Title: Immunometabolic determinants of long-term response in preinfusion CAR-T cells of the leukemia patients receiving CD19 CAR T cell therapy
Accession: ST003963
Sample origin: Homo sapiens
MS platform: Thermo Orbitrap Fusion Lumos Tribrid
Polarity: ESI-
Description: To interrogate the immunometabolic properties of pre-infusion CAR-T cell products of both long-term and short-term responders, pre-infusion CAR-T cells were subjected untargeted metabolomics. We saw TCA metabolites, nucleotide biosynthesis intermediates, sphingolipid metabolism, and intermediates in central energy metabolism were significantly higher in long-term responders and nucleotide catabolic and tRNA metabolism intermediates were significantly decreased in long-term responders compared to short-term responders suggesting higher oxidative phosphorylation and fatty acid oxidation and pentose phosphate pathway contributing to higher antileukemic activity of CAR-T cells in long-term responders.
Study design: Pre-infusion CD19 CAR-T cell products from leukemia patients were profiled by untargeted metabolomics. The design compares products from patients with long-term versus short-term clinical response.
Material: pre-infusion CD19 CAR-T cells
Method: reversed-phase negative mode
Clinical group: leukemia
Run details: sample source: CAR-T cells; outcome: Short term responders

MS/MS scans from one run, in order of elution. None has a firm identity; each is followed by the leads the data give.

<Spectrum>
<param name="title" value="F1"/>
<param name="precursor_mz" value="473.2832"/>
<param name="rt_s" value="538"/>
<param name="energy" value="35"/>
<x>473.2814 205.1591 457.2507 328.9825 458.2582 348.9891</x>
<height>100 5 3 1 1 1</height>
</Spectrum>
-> Ranked ion formulas (unconfirmed): C28H42O4P- 0.69. Top candidate: [M-H]- of C28H43O4P. Assuming C28H42O4P-: peaks explained: 457.2507 C27H38O4P-, 205.1591 C14H21O-.

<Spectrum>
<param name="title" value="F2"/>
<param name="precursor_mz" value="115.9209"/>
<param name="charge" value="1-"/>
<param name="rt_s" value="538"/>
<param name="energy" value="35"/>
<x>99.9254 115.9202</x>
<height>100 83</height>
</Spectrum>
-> Reads as inorganic or metal-containing ion. A better scan would help confirm this.

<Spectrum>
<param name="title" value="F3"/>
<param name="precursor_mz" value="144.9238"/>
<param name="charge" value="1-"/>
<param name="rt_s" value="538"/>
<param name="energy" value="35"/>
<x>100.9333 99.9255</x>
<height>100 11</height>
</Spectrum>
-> Reads as inorganic or metal-containing ion.

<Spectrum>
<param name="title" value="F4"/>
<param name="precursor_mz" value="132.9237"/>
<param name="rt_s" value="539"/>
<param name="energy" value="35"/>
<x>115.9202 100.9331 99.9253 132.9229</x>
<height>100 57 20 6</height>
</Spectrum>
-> Reads as inorganic or metal-containing ion.

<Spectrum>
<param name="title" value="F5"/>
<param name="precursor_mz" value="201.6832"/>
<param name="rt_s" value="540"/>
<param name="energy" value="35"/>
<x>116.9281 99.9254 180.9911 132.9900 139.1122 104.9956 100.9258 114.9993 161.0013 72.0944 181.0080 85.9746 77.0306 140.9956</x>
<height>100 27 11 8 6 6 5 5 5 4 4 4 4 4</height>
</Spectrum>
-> Reads as inorganic or metal-containing ion. The spectrum may be mixed.

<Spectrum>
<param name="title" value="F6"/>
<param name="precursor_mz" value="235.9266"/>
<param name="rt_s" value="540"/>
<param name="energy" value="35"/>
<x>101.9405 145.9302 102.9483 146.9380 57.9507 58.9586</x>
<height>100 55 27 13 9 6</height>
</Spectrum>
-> Reads as inorganic or metal-containing ion.

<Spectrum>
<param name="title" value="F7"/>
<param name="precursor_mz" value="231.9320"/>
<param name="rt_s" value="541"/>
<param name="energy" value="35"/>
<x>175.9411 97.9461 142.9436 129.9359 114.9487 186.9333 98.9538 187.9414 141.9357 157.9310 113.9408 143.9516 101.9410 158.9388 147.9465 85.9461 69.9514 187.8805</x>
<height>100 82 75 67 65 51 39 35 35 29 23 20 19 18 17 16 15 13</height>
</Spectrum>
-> Reads as inorganic or metal-containing ion.

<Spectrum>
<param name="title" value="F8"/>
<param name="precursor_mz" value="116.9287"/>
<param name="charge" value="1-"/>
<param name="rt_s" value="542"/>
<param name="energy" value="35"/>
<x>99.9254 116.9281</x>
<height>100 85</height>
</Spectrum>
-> Reads as inorganic or metal-containing ion. A better scan would help confirm this.

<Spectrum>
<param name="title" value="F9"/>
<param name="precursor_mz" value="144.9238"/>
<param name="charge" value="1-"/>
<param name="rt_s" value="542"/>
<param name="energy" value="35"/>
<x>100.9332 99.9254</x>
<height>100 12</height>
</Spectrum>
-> Reads as inorganic or metal-containing ion.

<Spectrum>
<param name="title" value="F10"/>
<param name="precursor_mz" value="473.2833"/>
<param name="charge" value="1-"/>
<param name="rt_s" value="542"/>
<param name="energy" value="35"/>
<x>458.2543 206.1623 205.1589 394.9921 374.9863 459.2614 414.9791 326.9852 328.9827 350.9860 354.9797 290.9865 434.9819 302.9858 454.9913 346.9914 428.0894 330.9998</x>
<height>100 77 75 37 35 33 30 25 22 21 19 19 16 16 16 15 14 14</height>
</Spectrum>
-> Ion formula probably C28H42O4P-. The call may need more than this one scan. Much of the strong signal is not assigned to this ion.

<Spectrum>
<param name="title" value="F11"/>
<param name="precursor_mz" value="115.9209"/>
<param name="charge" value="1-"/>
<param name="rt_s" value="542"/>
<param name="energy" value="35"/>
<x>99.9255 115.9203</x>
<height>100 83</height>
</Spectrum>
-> Reads as inorganic or metal-containing ion. A better scan would help confirm this.

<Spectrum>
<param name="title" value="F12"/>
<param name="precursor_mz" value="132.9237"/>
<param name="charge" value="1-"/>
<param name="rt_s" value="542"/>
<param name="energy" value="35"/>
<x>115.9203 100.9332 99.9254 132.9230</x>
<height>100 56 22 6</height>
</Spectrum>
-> Reads as inorganic or metal-containing ion.

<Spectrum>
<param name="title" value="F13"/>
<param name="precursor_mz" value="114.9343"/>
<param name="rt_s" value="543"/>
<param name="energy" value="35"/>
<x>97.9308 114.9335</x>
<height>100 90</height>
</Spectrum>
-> Reads as inorganic or metal-containing ion.

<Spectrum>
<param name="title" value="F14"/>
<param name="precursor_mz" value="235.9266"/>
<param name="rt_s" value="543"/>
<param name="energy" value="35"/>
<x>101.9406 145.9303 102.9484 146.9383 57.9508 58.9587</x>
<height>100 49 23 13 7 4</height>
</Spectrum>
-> Reads as inorganic or metal-containing ion.

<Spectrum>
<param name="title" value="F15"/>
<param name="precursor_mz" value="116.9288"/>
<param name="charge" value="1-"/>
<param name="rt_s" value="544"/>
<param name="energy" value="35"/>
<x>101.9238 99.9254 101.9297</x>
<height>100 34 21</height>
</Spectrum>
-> Reads as inorganic or metal-containing ion.
